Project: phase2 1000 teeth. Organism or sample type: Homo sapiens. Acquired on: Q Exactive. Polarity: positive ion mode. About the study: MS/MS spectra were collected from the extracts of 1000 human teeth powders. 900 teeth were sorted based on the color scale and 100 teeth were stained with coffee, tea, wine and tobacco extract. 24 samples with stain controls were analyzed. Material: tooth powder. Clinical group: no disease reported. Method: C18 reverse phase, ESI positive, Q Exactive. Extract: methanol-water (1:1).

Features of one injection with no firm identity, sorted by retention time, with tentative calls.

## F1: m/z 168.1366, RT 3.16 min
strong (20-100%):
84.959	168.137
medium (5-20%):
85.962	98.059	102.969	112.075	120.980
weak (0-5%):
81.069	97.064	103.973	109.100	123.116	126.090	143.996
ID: Ion formula C10H18NO+; adduct and structure open. A better scan would help confirm this.

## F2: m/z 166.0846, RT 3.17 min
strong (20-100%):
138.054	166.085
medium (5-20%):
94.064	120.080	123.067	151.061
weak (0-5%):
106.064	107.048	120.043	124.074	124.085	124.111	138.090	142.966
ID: Ion formula C9H12NO2+; adduct and structure open. A better scan would help confirm this.
Assigned peaks: 166.085 precursor; 151.061 C8H9NO2+•; 138.090 C8H12NO+ (CO lost); 138.054 C7H8NO2+ (C2H4 lost); 124.074 C7H10NO+ (C2H2O lost); 123.067 C7H9NO+•; 120.080 C8H10N+ (CH2O2 lost); 120.043 C7H6NO+ (C2H6O lost); 107.048 C7H7O+ (C2H5NO lost); 106.064 C7H8N+ (C2H4O2 lost); 94.064 C6H8N+ (C3H4O2 lost)

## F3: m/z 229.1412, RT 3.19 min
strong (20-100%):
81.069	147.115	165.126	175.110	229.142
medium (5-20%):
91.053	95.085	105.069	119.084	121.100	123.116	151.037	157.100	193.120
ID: Likely the lipid FA 12:2;O2 (C12H20O4, [M+H]+).
Assigned peaks: 229.142 precursor; 193.120 C12H17O2+ (2 H2O lost); 175.110 C12H15O+ (3 H2O lost); 165.126 C11H17O+ (CH2O2 + H2O lost); 157.100 C12H13+ (H8O4 lost); 147.115 C11H15+ (CH6O4 lost); 123.116 C9H15+; 121.100 C9H13+; 119.084 C9H11+; 105.069 C8H9+; 95.085 C7H11+; 91.053 C7H7+; 81.069 C6H9+

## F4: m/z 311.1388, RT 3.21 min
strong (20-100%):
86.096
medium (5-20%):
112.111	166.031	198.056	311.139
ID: Tentative formulas, best first: C15H23N2O3S+ (100% of fragment height). Fragments with one fitting formula: 112.111 C7H14N+, 86.096 C5H12N+.

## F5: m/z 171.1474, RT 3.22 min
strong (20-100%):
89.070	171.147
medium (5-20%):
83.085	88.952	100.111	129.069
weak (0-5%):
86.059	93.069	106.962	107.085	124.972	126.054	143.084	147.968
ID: Likely formula C9H18N2O ([M+H]+, ion C9H19N2O+).

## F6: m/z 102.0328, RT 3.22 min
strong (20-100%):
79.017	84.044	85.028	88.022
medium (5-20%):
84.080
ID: Unknown.

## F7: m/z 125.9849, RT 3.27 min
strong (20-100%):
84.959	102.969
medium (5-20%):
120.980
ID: Likely calcium adduct ion: CaC3H4NO2+.

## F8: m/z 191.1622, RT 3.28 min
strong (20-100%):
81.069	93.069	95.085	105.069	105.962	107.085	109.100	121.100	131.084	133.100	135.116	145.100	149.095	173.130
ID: No confident match or formula.

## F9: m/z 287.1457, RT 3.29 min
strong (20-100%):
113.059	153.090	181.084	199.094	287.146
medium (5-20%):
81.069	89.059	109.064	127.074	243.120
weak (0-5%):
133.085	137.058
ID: Tentative formulas, best first: C14H23O6+ (100% of fragment height). If right, neutral C14H22O6, [M+H]+. If C14H23O6+: fragments: 243.120 C12H19O5+, 199.094 C10H15O4+, 181.084 C10H13O3+, 153.090 C9H13O2+, 137.058 C8H9O2+, 133.085 C6H13O3+, 127.074 C7H11O2+, 113.059 C6H9O2+, 109.064 C7H9O+, 89.059 C4H9O2+, 81.069 C6H9+.

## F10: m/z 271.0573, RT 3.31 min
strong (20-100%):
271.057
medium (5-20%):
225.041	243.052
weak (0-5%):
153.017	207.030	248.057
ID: Reads as siloxane background ion.

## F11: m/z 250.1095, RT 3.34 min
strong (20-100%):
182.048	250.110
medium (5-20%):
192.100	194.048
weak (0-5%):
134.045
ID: Tentatively N-(3-methylbut-2-enyl)-2-methylsulfanyl-7H-purin-6-amine, CSc1nc(NCC=C(C)C)c2[nH]cnc2n1 (C11H15N5S, [M+H]+).
Assigned peaks: 250.110 precursor; 194.048 C7H8N5S+ (C4H8 lost); 182.048 C6H8N5S+ (C5H8 lost); 134.045 C5H4N5+
Possible structures for C11H15N5S [M+H]+ (probability): N-(3-methylbut-2-enyl)-2-methylsulfanyl-7H-purin-6-amine, CSc1nc(NCC=C(C)C)c2[nH]cnc2n1 0.61; something else 0.39

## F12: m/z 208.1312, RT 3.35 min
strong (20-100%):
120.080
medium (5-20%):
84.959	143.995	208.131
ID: Ion formula probably C12H18NO2+.
Assigned peaks: 208.131 precursor; 120.080 C8H10N+ (C4H8O2 lost)

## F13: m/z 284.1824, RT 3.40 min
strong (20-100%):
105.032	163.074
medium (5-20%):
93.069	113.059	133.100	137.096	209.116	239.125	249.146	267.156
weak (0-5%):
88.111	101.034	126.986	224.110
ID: Ion formula probably C15H26NO4+. Some main peaks are unassigned, so the spectrum may be mixed.

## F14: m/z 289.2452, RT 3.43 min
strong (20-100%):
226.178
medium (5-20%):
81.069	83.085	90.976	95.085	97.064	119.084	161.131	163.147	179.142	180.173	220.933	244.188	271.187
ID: Tentative formulas, best first: C15H33N2O3+ (81% of fragment height). Fragments with one fitting formula: 83.085 C6H11+, 81.069 C6H9+.

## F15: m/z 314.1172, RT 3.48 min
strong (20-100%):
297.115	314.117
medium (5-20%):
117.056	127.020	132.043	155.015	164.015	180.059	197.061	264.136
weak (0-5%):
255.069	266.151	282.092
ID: Tentative formulas, best first: C18H20NO2S+ (100% of fragment height). If right, neutral C18H19NO2S, [M+H]+. If C18H20NO2S+: main product ions: 282.092 C17H16NOS+, 266.151 C18H20NO+, 264.136 C18H18NO+, 197.061 C10H13O2S+, 164.015 C8H6NOS+, 155.015 C7H7O2S+, 132.043 C8H6NO+, 127.020 C6H7OS+.

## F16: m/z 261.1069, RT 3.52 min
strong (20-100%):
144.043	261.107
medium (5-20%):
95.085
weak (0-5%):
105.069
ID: Ion formula C13H18NaO4+; adduct and structure open. Another ion of the same compound would help confirm this.

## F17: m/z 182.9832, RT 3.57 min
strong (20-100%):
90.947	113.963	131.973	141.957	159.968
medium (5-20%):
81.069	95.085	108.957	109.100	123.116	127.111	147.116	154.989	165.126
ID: Reads as inorganic or metal-containing ion.

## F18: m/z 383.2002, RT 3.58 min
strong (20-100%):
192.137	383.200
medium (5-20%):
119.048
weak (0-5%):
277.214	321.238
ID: Ion formula C18H32NaO7+; adduct and structure open. A better scan would help confirm this.

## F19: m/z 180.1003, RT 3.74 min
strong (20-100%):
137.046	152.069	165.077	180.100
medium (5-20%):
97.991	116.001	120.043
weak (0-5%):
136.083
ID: Tentatively ethyl 4-(methylamino)benzoate, CCOC(=O)c1ccc(NC)cc1 (C10H13NO2, [M+H]+). Class: Benzene and substituted derivatives.
Assigned peaks: 180.100 precursor; 165.077 C9H11NO2+•; 152.069 C8H10NO2+ (C2H4 lost); 137.046 C7H7NO2+•; 120.043 C7H6NO+ (C3H8O lost)
Possible structures for C10H13NO2 [M+H]+ (probability): ethyl 4-(methylamino)benzoate, CCOC(=O)c1ccc(NC)cc1 0.54; something else 0.46

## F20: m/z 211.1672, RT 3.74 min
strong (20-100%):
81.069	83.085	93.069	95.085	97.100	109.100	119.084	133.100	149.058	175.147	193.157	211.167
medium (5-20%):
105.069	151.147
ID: Mass differences fit H2O to 193.157, 2 H2O to 175.147, C2H4O2 to 151.147. Fragments with one fitting formula: 151.147 C11H19+, 109.100 C8H13+, 97.100 C7H13+, 95.085 C7H11+, 93.069 C7H9+, 83.085 C6H11+, 81.069 C6H9+.

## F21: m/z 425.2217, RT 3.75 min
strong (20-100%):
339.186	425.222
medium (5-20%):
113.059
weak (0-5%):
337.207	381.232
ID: Likely formula C19H34N2O7 ([M+Na]+, ion C19H34N2NaO7+). Class: Carboxylic acids and derivatives.
Assigned peaks: 425.222 precursor; 381.232 C18H34N2NaO5+ (CO2 lost); 339.186 C15H28N2NaO5+ (C4H6O2 lost); 337.207 C16H30N2NaO4+ (C3H4O3 lost); 113.059 C6H9O2+
Possible structures for C19H34N2O7 [M+Na]+ (probability): C=C(C)C(=O)OCCOC(=O)NCC(C)(C)CC(C)CCNC(=O)OCCO 0.11; C=C(C)C(=O)OCCOC(=O)NCCC(C)CC(C)(C)CNC(=O)OCCO 0.09; C=C(C)C(=O)OCCOC(=O)NCC(C)CC(C)(C)CCNC(=O)OCCO (in silico) 0.07; C=C(C)C(=O)OCCOC(=O)NCCC(C)(C)CC(C)CNC(=O)OCCO (in silico) 0.06; something else 0.67

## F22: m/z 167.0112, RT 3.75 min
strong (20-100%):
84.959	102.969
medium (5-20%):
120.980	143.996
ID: Reads as inorganic or metal-containing ion.

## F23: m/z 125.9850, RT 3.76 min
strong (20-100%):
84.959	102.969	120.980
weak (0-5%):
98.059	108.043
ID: Likely calcium adduct ion: CaC3H4NO2+.

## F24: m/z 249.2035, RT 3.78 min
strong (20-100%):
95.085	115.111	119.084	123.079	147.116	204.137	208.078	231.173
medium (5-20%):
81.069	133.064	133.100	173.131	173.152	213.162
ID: Ion formula probably C13H29O4+.

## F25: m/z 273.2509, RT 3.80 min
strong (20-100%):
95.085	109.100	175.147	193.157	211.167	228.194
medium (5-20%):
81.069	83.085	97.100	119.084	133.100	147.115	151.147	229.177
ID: Tentative formulas, best first: C15H33N2O2+ (64% of fragment height). Mass differences fit C2H7N to 228.194.

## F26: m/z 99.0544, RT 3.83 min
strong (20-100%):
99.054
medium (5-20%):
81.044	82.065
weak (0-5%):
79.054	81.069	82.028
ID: Likely formula C4H6N2O ([M+H]+, ion C4H7N2O+).

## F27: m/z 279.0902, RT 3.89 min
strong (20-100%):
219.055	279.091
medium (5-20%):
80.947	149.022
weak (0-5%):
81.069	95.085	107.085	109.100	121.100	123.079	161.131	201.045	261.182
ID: Ion formula C18H16OP+; adduct and structure open.

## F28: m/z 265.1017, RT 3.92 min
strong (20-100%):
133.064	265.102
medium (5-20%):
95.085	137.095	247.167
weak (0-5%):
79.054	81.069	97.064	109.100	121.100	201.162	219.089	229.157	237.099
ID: Ion formula probably C12H18NaO5+. Another ion of the same compound would help confirm this.
Assigned peaks: 265.102 precursor; 137.095 C9H13O+; 133.064 C9H9O+; 121.100 C9H13+; 109.100 C8H13+; 97.064 C6H9O+; 95.085 C7H11+; 81.069 C6H9+; 79.054 C6H7+

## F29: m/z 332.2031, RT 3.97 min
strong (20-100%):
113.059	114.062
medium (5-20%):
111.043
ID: Ion formula probably C16H30NO6+. A better scan would help confirm this.
Assigned peaks: 113.059 C6H9O2+; 111.043 C6H7O2+
